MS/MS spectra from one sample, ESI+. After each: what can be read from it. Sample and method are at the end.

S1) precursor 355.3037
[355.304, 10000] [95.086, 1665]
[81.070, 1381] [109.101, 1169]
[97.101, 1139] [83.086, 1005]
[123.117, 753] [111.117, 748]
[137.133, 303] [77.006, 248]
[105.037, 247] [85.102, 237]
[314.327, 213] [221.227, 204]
Low-mass fragments fit 137.133 C10H17+, 123.117 C9H15+, 111.117 C8H15+, 109.101 C8H13+, 97.101 C7H13+, 95.086 C7H11+, 85.102 C6H13+, 83.086 C6H11+, 81.070 C6H9+. Candidate ion formulas, none certain: C22H43OS+ (84% of fragment height). Retention 6.0 min.

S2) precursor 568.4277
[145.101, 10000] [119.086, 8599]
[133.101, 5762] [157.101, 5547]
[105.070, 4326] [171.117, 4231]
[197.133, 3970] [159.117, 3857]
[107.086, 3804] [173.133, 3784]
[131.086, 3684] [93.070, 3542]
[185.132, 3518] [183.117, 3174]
Low-mass fragments fit 173.133 C13H17+, 171.117 C13H15+, 159.117 C12H15+, 157.101 C12H13+, 145.101 C11H13+, 133.101 C10H13+, 131.086 C10H11+, 119.086 C9H11+, 107.086 C8H11+, 105.070 C8H9+, 93.070 C7H9+. Candidate ion formulas, none certain: C38H54N3O+ (100% of fragment height). Retention 6.1 min.

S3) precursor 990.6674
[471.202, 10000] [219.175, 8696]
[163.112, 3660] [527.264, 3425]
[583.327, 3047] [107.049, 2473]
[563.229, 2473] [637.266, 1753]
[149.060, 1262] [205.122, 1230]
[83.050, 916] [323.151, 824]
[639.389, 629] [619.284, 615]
Low-mass fragments fit 163.112 C11H15O+, 107.049 C7H7O+, 83.050 C5H7O+. Retention 6.1 min.

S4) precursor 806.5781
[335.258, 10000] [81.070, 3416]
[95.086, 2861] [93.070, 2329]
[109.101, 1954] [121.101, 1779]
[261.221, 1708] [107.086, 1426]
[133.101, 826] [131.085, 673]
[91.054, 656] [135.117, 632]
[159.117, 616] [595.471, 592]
Low-mass fragments fit 159.117 C12H15+, 135.117 C10H15+, 133.101 C10H13+, 131.085 C10H11+, 121.101 C9H13+, 109.101 C8H13+, 107.086 C8H11+, 95.086 C7H11+, 93.070 C7H9+, 91.054 C7H7+, 81.070 C6H9+. Retention 6.1 min.

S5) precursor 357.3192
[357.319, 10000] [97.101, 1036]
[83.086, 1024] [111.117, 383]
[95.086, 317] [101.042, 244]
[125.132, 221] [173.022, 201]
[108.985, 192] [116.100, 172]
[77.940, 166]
Low-mass fragments fit 125.132 C9H17+, 111.117 C8H15+, 97.101 C7H13+, 95.086 C7H11+, 83.086 C6H11+. Candidate ion formulas, none certain: C22H45OS+ (71% of fragment height). Retention 6.1 min.

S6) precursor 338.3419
[338.342, 10000] [C22H44NO+ (precursor)] [97.101, 6069] [C7H13+]
[83.086, 5508] [C6H11+] [321.315, 4500] [C22H41O+ (NH3 lost)]
[95.086, 4170] [C7H11+] [81.070, 3645] [C6H9+]
[303.305, 3562] [C22H39+ (H2O + NH3 lost)] [135.117, 3103] [C10H15+]
[111.117, 2766] [C8H15+] [121.101, 2480] [C9H13+]
[109.101, 2188] [C8H13+] [149.133, 2188] [C11H17+]
[114.092, 2092] [C6H12NO+] [100.076, 1808] [C5H10NO+]
C22H44NO+; most likely C22H43NO as [M+H]+. No structure assigned. Likely class: Fatty Acyls. Estimated probability 0.98. Retention 6.2 min.

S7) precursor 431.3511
[167.070, 10000] [C9H11O3+] [431.351, 5151] [C28H47O3+ (precursor)]
[151.076, 2196] [C9H11O2+] [207.102, 1566] [C12H15O3+]
[165.091, 1388] [C10H13O2+] [193.086, 1263] [C11H13O3+]
[95.086, 1182] [C7H11+] [165.055, 1019] [C9H9O3+]
[221.118, 1007] [C13H17O3+] [235.133, 892] [C14H19O3+]
[189.091, 869] [C12H13O2+] [179.070, 846] [C10H11O3+]
[83.086, 539] [C6H11+] [85.101, 532] [C6H13+]
C28H47O3+; most likely C28H46O3 as [M+H]+. No structure assigned. Estimated probability 0.75. Retention 6.2 min.
Structure candidates for C28H46O3 [M+H]+, most likely first: CC(=CCC1=C(O)C(C)=C(C)C(=O)C1=O)CCCC(C)CCCC(C)CCCC(C)C 25%; CC1=C(C)C2=C(CCC(C)(CCCC(C)CCCC(C)CCCC(C)C)O2)C(=O)C1=O 19%; 2-hexadecyl-2,7,8-trimethyl-3,4-dihydrochromene-5,6-dione, CCCCCCCCCCCCCCCCC1(C)CCC2=C(O1)C(C)=C(C)C(=O)C2=O 3%; something else 53%

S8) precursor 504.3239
[375.172, 10000] [C21H28O4P+] [319.109, 4355] [C17H20O4P+]
[431.235, 4087] [C25H36O4P+ (C4H11N lost)] [487.297, 2986] [C29H44O4P+ (NH3 lost)]
[263.046, 1710] [C13H12O4P+]
[M+NH4]+ of C29H43O4P; best candidate, uncertain: CC(C)(C)c1cc2c(c(C(C)(C)C)c1)OP(=O)(O)Oc1c(cc(C(C)(C)C)cc1C(C)(C)C)C2. Estimated probability 0.63. Retention 6.3 min.
Structure candidates for C29H43O4P [M+NH4]+, most likely first: CC(C)(C)c1cc2c(c(C(C)(C)C)c1)OP(=O)(O)Oc1c(cc(C(C)(C)C)cc1C(C)(C)C)C2 63%; something else 37%

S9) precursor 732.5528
[603.534, 10000] [C39H71O4+] [575.503, 4829] [C37H67O4+]
[81.070, 3965] [C6H9+] [95.086, 2974] [C7H11+]
[123.117, 977] [C9H15+] [169.026, 942] [C4H10O5P+]
[109.101, 883] [C8H13+] [184.074, 746] [C5H15NO4P+]
[558.965, 665] [606.667, 640]
[722.421, 635] [687.406, 612]
[241.938, 580] [181.821, 577]
C40H79NO8P+; most likely C40H75O8P as [M+NH4]+. No structure assigned. Estimated probability 0.93. Retention 6.5 min.
Structure candidates for C40H75O8P [M+NH4]+, most likely first: CCCCCC=CCC=CCCCCCCCC(=O)OC(COC(=O)CCCCCCCCCCCCCCC)COP(=O)(O)OCCC 30%; CCCCCC=CCC=CCCCCCCCCCC(=O)OC(COC(=O)CCCCCCCCCCCCCCC)COP(=O)(O)OC 15%; CCCCCCCCC=CCCCCCCCC(=O)OCC(COP(=O)(O)OC)OC(=O)CCCCCCCC=CCCCCCCCC 12%; something else 43%

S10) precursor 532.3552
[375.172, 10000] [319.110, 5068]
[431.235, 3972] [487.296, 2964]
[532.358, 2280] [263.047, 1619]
Mass differences fit C2H7N to 487.296. Candidate ion formulas, none certain: C31H51NO4P+ (87% of fragment height). Top candidate: [M+H]+ of C31H50NO4P. If C31H51NO4P+: peaks explained: 487.296 C29H44O4P+, 431.235 C25H36O4P+, 375.172 C21H28O4P+, 319.110 C17H20O4P+, 263.047 C13H12O4P+. Retention 6.5 min.

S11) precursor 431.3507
[167.070, 10000] [C9H11O3+] [151.076, 1704] [C9H11O2+]
[207.102, 1632] [C12H15O3+] [165.091, 1014] [C10H13O2+]
[189.091, 795] [C12H13O2+] [193.086, 718] [C11H13O3+]
[85.101, 688] [C6H13+] [203.107, 656] [C13H15O2+]
[95.086, 652] [C7H11+]
C28H47O3+; most likely C28H46O3 as [M+H]+. No structure assigned. Estimated probability 0.75. Retention 6.5 min.
Structure candidates for C28H46O3 [M+H]+, most likely first: CC(=CCC1=C(O)C(C)=C(C)C(=O)C1=O)CCCC(C)CCCC(C)CCCC(C)C 25%; CC1=C(C)C2=C(CCC(C)(CCCC(C)CCCC(C)CCCC(C)C)O2)C(=O)C1=O 19%; 2-hexadecyl-2,7,8-trimethyl-3,4-dihydrochromene-5,6-dione, CCCCCCCCCCCCCCCCC1(C)CCC2=C(O1)C(C)=C(C)C(=O)C2=O 3%; something else 53%

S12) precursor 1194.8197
[219.175, 10000] [C15H23O+ (piece *Cc1cc(C(C)(C)C)c(O)c(C(C)(C)C)c1)] [563.229, 4675]
[163.112, 4026] [C11H15O+] [619.291, 2274]
[675.354, 2234] [C40H51O9+] [107.049, 2151] [C7H7O+ hydroxybenzyl]
[731.417, 1588] [C44H59O9+] [729.290, 1373] [C41H45O12+]
[205.122, 1217] [C13H17O2+] [149.060, 1042] [C9H9O2+]
[83.049, 966] [C5H7O+] [415.175, 912] [C23H27O7+]
[203.143, 512] [C14H19O+] [787.479, 490] [C48H67O9+]
[M+NH4]+ of C73H108O12, probably Antioxidant 1010, CC(C)(C)c1cc(CCC(=O)OCC(COC(=O)CCc2cc(C(C)(C)C)c(O)c(C(C)(C)C)c2)(COC(=O)CCc2cc(C(C)(C)C)c(O)c(C(C)(C)C)c2)COC(=O)CCc2cc(C(C)(C)C)c(O)c(C(C)(C)C)c2)cc(C(C)(C)C)c1O. Estimated probability 0.85. Retention 6.6 min.
Structure candidates for C73H108O12 [M+NH4]+, most likely first: Antioxidant 1010, CC(C)(C)c1cc(CCC(=O)OCC(COC(=O)CCc2cc(C(C)(C)C)c(O)c(C(C)(C)C)c2)(COC(=O)CCc2cc(C(C)(C)C)c(O)c(C(C)(C)C)c2)COC(=O)CCc2cc(C(C)(C)C)c(O)c(C(C)(C)C)c2)cc(C(C)(C)C)c1O 85%; something else 15%

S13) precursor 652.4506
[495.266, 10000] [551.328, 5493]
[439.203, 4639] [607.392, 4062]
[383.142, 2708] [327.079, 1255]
Mass differences fit C2H7N to 607.392. Candidate ion formulas, none certain: C40H63NO4P+ (94% of fragment height). Retention 6.7 min.

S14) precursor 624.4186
[495.266, 10000] [C30H40O4P+] [439.204, 5493] [C26H32O4P+]
[551.329, 4697] [C34H48O4P+ (C4H11N lost)] [383.141, 3374] [C22H24O4P+]
[607.391, 2822] [C38H56O4P+ (NH3 lost)] [327.079, 2191] [C18H16O4P+]
Best ion formula, uncertain: C38H59NO4P+. Estimated probability 0.64. Retention 6.7 min.
Structure candidates for C38H55O4P [M+NH4]+, most likely first: CC(C)(C)c1ccc(OP(=O)(Oc2ccc(C(C)(C)C)cc2C(C)(C)C)Oc2ccc(C(C)(C)C)cc2C(C)(C)C)cc1 (in silico) 17%; something else 83%

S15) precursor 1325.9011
[495.266, 10000] [551.328, 5552]
[607.391, 5259] [439.203, 4998] [C26H32O4P+]
[663.456, 3882] [383.142, 2661]
[327.078, 1733] [C18H16O4P+]
[2M+H]+ of C42H63O4P; best candidate, uncertain: Tris(2,4-di-tert-butylphenyl)phosphate, CC(C)(C)c1ccc(OP(=O)(Oc2ccc(C(C)(C)C)cc2C(C)(C)C)Oc2ccc(C(C)(C)C)cc2C(C)(C)C)c(C(C)(C)C)c1. This ion alone may not settle the call. Estimated probability 0.63. Retention 7.6 min.

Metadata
Organism or sample type: Cucumis melo
MS platform: Q Exactive
Treatment: Pseudomonas 3610
Material: root
Dataset: bacterized plants
Keywords: Bacterized plants
Repository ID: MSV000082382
